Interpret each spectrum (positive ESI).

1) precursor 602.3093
(179.0484, 100), (277.2163, 59) C18H29O2+, (162.0218, 55), (155.0895, 36) C9H15S+, (233.0592, 29), (370.2397, 23), (175.0951, 22), (295.2275, 17) C18H31O3+, (455.2558, 17) C26H35N2O5+, (157.0876, 17) C8H13O3+, (527.2727, 13) C27H43O8S+ (CH5N3O lost), (278.2160, 12) C14H32NO2S+, (116.0168, 12) C4H6NOS+, (144.0108, 11) C5H6NO2S+, (259.2023, 10) C13H27N2O3+, (180.0488, 10), (161.1325, 9) C12H17+, (308.0884, 9), (231.2140, 9) C14H31S+, (111.0828, 9), (352.2280, 8) C15H34N3O4S+, (156.0905, 8), (371.2458, 8), (473.2643, 8) C26H37N2O6+, (145.0596, 7), (181.0441, 6) C8H9N2OS+, (245.0575, 6) C12H9N2O4+, (456.2630, 6)
ID: Ion C28H48N3O9S+, likely [M+H]+ of C28H47N3O9S; structure open. Class: Carboxylic acids and derivatives. RT 276 s.

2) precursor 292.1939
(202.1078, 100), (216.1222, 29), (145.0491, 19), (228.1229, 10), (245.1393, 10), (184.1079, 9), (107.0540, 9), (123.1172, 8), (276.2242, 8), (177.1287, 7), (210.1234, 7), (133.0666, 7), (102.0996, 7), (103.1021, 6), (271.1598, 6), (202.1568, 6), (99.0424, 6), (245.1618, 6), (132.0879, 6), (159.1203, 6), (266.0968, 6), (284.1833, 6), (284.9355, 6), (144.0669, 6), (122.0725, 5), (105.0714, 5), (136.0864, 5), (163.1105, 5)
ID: Fragments with one fitting formula: 144.0669 C6H10NO3+. RT 257 s.

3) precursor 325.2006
(193.1241, 100) C12H17O2+, (109.0293, 38) C6H5O2+, (123.0454, 36) C7H7O2+, (137.0959, 23) C9H13O+, (209.1159, 20), (105.0700, 18) C8H9+, (177.1272, 17) C12H17O+, (119.0868, 14) C9H11+, (194.1272, 13), (110.0382, 13), (109.0637, 13), (219.1380, 11) C14H19O2+, (133.1007, 10) C10H13+, (173.0989, 10), (135.0456, 9) C8H7O2+, (235.1333, 9) C14H19O3+ (C4H10O2 lost), (111.0438, 8) C6H7O2+, (107.0513, 7), (141.0735, 7), (136.0519, 7), (163.1148, 7), (225.1091, 7), (145.0681, 7), (119.0500, 6) C8H7O+, (147.1146, 6), (179.1067, 6) C11H15O2+, (131.0852, 6) C10H11+, (135.0808, 6) C9H11O+
ID: Ion formula probably C18H29O5+. RT 289 s.

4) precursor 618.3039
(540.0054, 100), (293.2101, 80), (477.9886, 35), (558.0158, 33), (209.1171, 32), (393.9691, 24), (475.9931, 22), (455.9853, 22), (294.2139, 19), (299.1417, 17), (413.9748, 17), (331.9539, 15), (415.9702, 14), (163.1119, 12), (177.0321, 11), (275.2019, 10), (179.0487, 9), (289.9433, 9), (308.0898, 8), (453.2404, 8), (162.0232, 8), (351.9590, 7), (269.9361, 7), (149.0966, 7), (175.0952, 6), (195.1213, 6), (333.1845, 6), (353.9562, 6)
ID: Ion C28H48N3O10S+, likely [M+H]+ of C28H47N3O10S; structure open. Some main peaks are unassigned, so the spectrum may be mixed. RT 250 s.

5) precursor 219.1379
(177.0910, 100) C11H13O2+ (C3H6 lost), (149.0614, 80), (121.0647, 54) C8H9O+ (C6H10O lost), (107.0511, 38), (164.0841, 32) C10H12O2+•, (135.0455, 23) C8H7O2+ (C6H12 lost), (123.0456, 16) C7H7O2+ (C7H12 lost), (149.0969, 16) C10H13O+ (C4H6O lost), (219.1376, 14) C14H19O2+ precursor, (153.0599, 13), (163.0800, 12), (162.0652, 11), (165.0847, 11), (121.1054, 11), (103.0508, 10), (119.0537, 9), (109.0646, 9) C7H9O+, (135.0680, 9), (145.0630, 8), (161.1013, 7), (147.0815, 7) C10H11O+ (C4H8O lost), (194.0189, 7), (178.0938, 6), (129.0702, 5) C10H9+ (C4H10O2 lost), (133.0659, 5) C9H9O+ (C5H10O lost), (122.0687, 5), (131.0802, 5), (109.1016, 5) C8H13+
ID: Ion formula probably C14H19O2+. This spectrum alone may not be enough to confirm it. RT 289 s.

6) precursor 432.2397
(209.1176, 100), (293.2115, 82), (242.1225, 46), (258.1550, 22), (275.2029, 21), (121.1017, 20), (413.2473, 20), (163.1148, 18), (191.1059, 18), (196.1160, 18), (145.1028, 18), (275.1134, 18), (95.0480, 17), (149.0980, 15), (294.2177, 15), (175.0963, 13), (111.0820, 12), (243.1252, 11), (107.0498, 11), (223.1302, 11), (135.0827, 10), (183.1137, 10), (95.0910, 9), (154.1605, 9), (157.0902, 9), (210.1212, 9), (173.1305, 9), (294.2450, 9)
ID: Fragments with one fitting formula: 154.1605 C10H20N+, 121.1017 C9H13+. RT 254 s.

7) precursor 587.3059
(213.1242, 100) C10H17N2O3+, (234.1143, 77) C13H16NO3+, (262.1094, 16) C14H16NO4+, (235.1171, 13), (558.0157, 11), (585.3239, 10), (214.1284, 10), (216.1301, 9), (123.1137, 9), (370.2330, 8) C18H32N3O5+, (124.1230, 8), (584.3666, 6), (145.0497, 6) C6H9O4+, (201.1263, 6), (263.1143, 5), (163.1010, 5), (117.0761, 4), (217.1270, 4), (483.2292, 4), (557.9487, 4), (369.2445, 4), (339.1656, 4), (364.9810, 4), (162.1100, 4), (217.9753, 4), (168.1422, 4), (195.0763, 4), (161.0799, 4)
ID: Ion C30H43N4O8+, likely [M+H]+ of C30H42N4O8; structure open. Another ion of the same compound would help confirm this. RT 241 s.

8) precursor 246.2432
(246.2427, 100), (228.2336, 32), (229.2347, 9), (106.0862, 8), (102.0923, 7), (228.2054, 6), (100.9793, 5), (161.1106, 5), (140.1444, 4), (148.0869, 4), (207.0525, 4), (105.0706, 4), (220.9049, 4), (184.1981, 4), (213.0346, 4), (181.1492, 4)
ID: Ion C14H32NO2+, likely [M+H]+ of C14H31NO2; structure open. RT 257 s.

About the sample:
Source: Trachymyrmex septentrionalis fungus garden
MS platform: maXis
Study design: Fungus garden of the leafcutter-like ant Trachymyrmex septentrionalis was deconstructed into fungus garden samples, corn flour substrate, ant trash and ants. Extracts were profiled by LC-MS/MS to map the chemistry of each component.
Material: fungus garden
Extract: dichloromethane:methanol 2:1
Method: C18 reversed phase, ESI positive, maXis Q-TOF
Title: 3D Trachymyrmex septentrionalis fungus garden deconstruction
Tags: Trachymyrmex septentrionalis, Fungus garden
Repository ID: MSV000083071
